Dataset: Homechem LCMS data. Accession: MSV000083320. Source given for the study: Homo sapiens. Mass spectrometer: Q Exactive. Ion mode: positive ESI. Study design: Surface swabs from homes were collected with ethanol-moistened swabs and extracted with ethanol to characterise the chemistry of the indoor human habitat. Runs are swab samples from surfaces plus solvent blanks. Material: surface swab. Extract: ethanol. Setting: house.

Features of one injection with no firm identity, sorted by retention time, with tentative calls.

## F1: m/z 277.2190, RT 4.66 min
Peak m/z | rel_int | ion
79.0545 | 18 | C6H7+
81.0700 | 34 | C6H9+
83.0856 | 12 | C6H11+
93.0700 | 63 | C7H9+
95.0856 | 55 | C7H11+
99.0440 | 31 | C5H7O2+
99.0805 | 21 | C6H11O+
105.0699 | 22 | C8H9+
107.0856 | 75 | C8H11+
109.0649 | 14 | C7H9O+
109.1013 | 33 | C8H13+
119.0856 | 26 | C9H11+
121.1012 | 63 | C9H13+
123.0805 | 53 | C8H11O+
123.1169 | 13 | C9H15+
125.0960 | 21 | C8H13O+
131.0854 | 13 | C10H11+
133.1013 | 33 | C10H13+
135.0805 | 17 | C9H11O+
135.1168 | 76 | C10H15+
137.0961 | 18 | C9H13O+
145.1013 | 20 | C11H13+
147.1166 | 21 | C11H15+
149.1326 | 78 | C11H17+
159.1167 | 17 | C12H15+
161.1328 | 15 | C12H17+
171.1169 | 11 | 
175.1477 | 10 | C13H19+
177.1638 | 21 | C13H21+
185.1324 | 14 | 
199.1484 | 13 | C15H19+ loss of C3H10O2
201.1638 | 45 | C15H21+ loss of C3H8O2
219.1745 | 13 | C15H23O+ loss of C3H6O
241.1953 | 16 | C18H25+ loss of 2 H2O
259.2057 | 31 | C18H27O+ loss of H2O
277.2162 | 100 | precursor
Call: Tentative composition C18H29O2+. (p = 0.80)

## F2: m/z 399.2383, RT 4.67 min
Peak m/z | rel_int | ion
79.0545 | 9 | C6H7+
81.0699 | 16 | C6H9+
83.0858 | 20 | C6H11+
85.0650 | 5 | C5H9O+
91.0543 | 5 | C7H7+
93.0700 | 11 | C7H9+
95.0804 | 2 | 
95.0854 | 12 | C7H11+
97.1012 | 64 | C7H13+
105.0698 | 2 | 
107.0855 | 22 | C8H11+
109.0655 | 3 | 
109.1012 | 100 | C8H13+
111.0805 | 8 | C7H11O+
119.0858 | 12 | C9H11+
121.1012 | 4 | C9H13+
125.0961 | 72 | C8H13O+
133.1010 | 3 | 
135.0807 | 8 | C9H11O+
137.0964 | 8 | C9H13O+
139.1115 | 4 | 
143.1059 | 4 | C8H15O2+
153.0910 | 4 | C9H13O2+
155.1072 | 7 | C9H15O2+
165.0896 | 2 | 
171.1018 | 8 | C9H15O3+
173.1174 | 16 | C9H17O3+
189.1120 | 43 | C9H17O4+
205.0997 | 5 | 
227.1281 | 29 | C12H19O4+
240.1466 | 3 | 
399.2381 | 79 | precursor
Call: Likely formula C21H34O7 ([M+H]+, ion C21H35O7+). (p = 0.74)

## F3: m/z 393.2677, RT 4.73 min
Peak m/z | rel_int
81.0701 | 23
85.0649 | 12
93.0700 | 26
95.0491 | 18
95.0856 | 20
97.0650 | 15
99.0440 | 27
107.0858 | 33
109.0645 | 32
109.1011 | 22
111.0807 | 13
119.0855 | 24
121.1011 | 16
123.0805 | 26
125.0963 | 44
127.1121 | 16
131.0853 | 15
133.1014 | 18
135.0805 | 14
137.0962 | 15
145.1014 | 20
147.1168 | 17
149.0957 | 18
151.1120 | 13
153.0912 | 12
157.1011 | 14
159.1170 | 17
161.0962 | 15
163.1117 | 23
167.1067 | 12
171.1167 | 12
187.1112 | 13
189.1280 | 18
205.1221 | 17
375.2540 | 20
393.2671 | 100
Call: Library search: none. Tentative formulas, best first: C20H41O5S+ (95% of fragment height). Top candidate: [M+H]+ of C20H40O5S. If C20H41O5S+: fragment formulas: 205.1221 C13H17O2+, 189.1280 C13H17O+, 187.1112 C13H15O+, 171.1167 C13H15+, 167.1067 C10H15O2+, 163.1117 C11H15O+, 161.0962 C11H13O+, 159.1170 C12H15+, 157.1011 C12H13+, 153.0912 C9H13O2+, 151.1120 C10H15O+, 149.0957 C10H13O+, 147.1168 C11H15+, 145.1014 C11H13+, 137.0962 C9H13O+, 135.0805 C9H11O+, 133.1014 C10H13+, 131.0853 C10H11+, 127.1121 C8H15O+, 125.0963 C8H13O+, 123.0805 C8H11O+, 121.1011 C9H13+, 119.0855 C9H11+, 111.0807 C7H11O+, 109.1011 C8H13+, 109.0645 C7H9O+, 107.0858 C8H11+, 99.0440 C5H7O2+, 97.0650 C6H9O+, 95.0856 C7H11+, 95.0491 C6H7O+, 93.0700 C7H9+, 85.0649 C5H9O+, 81.0701 C6H9+.

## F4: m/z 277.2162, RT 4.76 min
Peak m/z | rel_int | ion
79.0544 | 27 | C6H7+
81.0701 | 37 | C6H9+
93.0699 | 65 | C7H9+
95.0856 | 44 | C7H11+
99.0440 | 38 | C5H7O2+
99.0803 | 15 | C6H11O+
105.0698 | 29 | C8H9+
107.0856 | 69 | C8H11+
109.0649 | 30 | C7H9O+
109.1012 | 34 | C8H13+
119.0856 | 38 | C9H11+
121.1011 | 54 | C9H13+
123.0804 | 15 | C8H11O+
125.0959 | 32 | C8H13O+
133.0646 | 29 | C9H9O+
133.1013 | 44 | C10H13+
135.0806 | 16 | C9H11O+
135.1166 | 45 | C10H15+
137.0962 | 16 | C9H13O+
145.1014 | 16 | C11H13+
147.1170 | 25 | C11H15+
149.0961 | 21 | C10H13O+
149.1327 | 44 | C11H17+
159.1165 | 23 | C12H15+
161.0597 | 87 | 
161.0963 | 15 | C11H13O+
161.1327 | 18 | C12H17+
165.0913 | 19 | C10H13O2+
173.1324 | 22 | C13H17+
178.0622 | 25 | 
201.1639 | 24 | C15H21+ loss of C3H8O2
217.1957 | 21 | C16H25+ loss of C2H4O2
221.0807 | 41 | 
241.1944 | 15 | C18H25+ loss of 2 H2O
259.2056 | 31 | C18H27O+ loss of H2O
277.2158 | 100 | precursor
Call: Composition C18H29O2+; not identified further. (p = 1.00)

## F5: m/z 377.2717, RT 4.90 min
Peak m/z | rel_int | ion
81.0702 | 11 | C6H9+
85.0649 | 9 | C5H9O+
93.0699 | 12 | C7H9+
95.0492 | 6 | C6H7O+
95.0854 | 13 | C7H11+
99.0442 | 13 | C5H7O2+
99.0806 | 7 | C6H11O+
105.0699 | 10 | C8H9+
107.0854 | 20 | C8H11+
109.0647 | 10 | C7H9O+
109.1013 | 12 | C8H13+
119.0856 | 12 | C9H11+
121.1008 | 12 | C9H13+
123.0804 | 18 | C8H11O+
125.0962 | 30 | C8H13O+
127.1117 | 15 | C8H15O+
133.1012 | 16 | C10H13+
135.0806 | 7 | C9H11O+
141.0907 | 6 | C8H13O2+
145.1011 | 10 | C11H13+
147.1167 | 13 | C11H15+
149.0961 | 16 | C10H13O+
151.1119 | 7 | C10H15O+
155.1069 | 6 | C9H15O2+
159.1166 | 9 | C12H15+
161.1327 | 6 | C12H17+
163.1117 | 10 | C11H15O+
165.1278 | 12 | C11H17O+
171.1168 | 9 | C13H15+
173.1325 | 8 | C13H17+
189.1274 | 19 | C13H17O+
191.1422 | 6 | C13H19O+
193.1588 | 9 | C13H21O+
274.1930 | 100 | C18H26O2+•
359.2569 | 10 | C23H35O3+ loss of H2O
377.2688 | 8 | precursor
Call: Tentative composition C23H37O4+. (p = 0.80)

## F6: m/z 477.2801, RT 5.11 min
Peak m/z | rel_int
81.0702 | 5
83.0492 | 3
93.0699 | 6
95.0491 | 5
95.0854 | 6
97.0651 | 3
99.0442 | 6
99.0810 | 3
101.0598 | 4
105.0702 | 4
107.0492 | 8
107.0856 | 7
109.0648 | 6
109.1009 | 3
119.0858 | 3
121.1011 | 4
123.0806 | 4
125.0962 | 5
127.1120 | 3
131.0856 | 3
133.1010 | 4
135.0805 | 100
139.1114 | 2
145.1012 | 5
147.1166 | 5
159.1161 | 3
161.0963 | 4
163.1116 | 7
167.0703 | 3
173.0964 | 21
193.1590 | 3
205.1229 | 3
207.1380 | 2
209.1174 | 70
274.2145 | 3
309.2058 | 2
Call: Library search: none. Tentative formulas, best first: C22H41N2O9+ (100% of fragment height). Small ions: 163.1116 C11H15O+, 135.0805 C9H11O+, 125.0962 C8H13O+, 109.0648 C7H9O+, 107.0856 C8H11+, 107.0492 C7H7O+, 99.0442 C5H7O2+, 95.0854 C7H11+, 95.0491 C6H7O+, 93.0699 C7H9+, 81.0702 C6H9+.

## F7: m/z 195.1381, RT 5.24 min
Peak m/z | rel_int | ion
79.0543 | 14 | C6H7+
81.0701 | 52 | C6H9+
83.0492 | 14 | C5H7O+
85.0285 | 7 | C4H5O2+
85.0648 | 18 | C5H9O+
91.0543 | 15 | C7H7+
93.0699 | 46 | C7H9+
95.0492 | 48 | C6H7O+
95.0856 | 24 | C7H11+
97.0648 | 11 | C6H9O+ loss of C6H10O
99.0441 | 6 | C5H7O2+ loss of C7H12
101.0599 | 19 | C5H9O2+ loss of C7H10
107.0859 | 34 | C8H11+ loss of C4H8O2
109.0649 | 12 | C7H9O+ loss of C5H10O
109.1011 | 8 | C8H13+ loss of C4H6O2
111.0802 | 6 | C7H11O+ loss of C5H8O
117.0700 | 7 | C9H9+ loss of C3H10O2
121.0649 | 12 | C8H9O+ loss of C4H10O
121.1013 | 19 | C9H13+ loss of C3H6O2
125.0962 | 6 | C8H13O+ loss of C4H6O
131.0857 | 19 | C10H11+ loss of C2H8O2
133.1010 | 13 | C10H13+ loss of C2H6O2
135.0445 | 7 | 
135.0806 | 11 | C9H11O+ loss of C3H8O
135.1168 | 56 | C10H15+ loss of C2H4O2
137.0959 | 8 | C9H13O+ loss of C3H6O
138.0661 | 41 | 
149.0598 | 13 | 
149.1328 | 19 | C11H17+ loss of CH2O2
151.1120 | 9 | C10H15O+ loss of C2H4O
153.0906 | 7 | C9H13O2+ loss of C3H6
159.1170 | 41 | C12H15+ loss of 2 H2O
165.0885 | 100 | 
167.0704 | 40 | 
177.1273 | 24 | C12H17O+ loss of H2O
195.1381 | 48 | precursor
Call: Composition C12H19O2+; not identified further. (p = 1.00)

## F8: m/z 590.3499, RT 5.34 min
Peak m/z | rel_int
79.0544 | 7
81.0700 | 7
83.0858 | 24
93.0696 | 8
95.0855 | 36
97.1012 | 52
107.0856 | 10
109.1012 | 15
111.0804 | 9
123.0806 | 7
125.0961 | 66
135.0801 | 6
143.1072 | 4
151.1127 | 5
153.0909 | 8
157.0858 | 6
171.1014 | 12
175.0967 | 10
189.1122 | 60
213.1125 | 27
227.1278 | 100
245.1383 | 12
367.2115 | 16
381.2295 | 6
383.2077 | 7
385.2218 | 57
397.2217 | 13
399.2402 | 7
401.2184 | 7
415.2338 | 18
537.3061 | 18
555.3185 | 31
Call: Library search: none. No formula scored well. Small ions: 157.0858 C8H13O3+, 125.0961 C8H13O+, 123.0806 C8H11O+, 111.0804 C7H11O+, 109.1012 C8H13+, 107.0856 C8H11+, 97.1012 C7H13+, 95.0855 C7H11+, 93.0696 C7H9+, 83.0858 C6H11+, 81.0700 C6H9+, 79.0544 C6H7+.
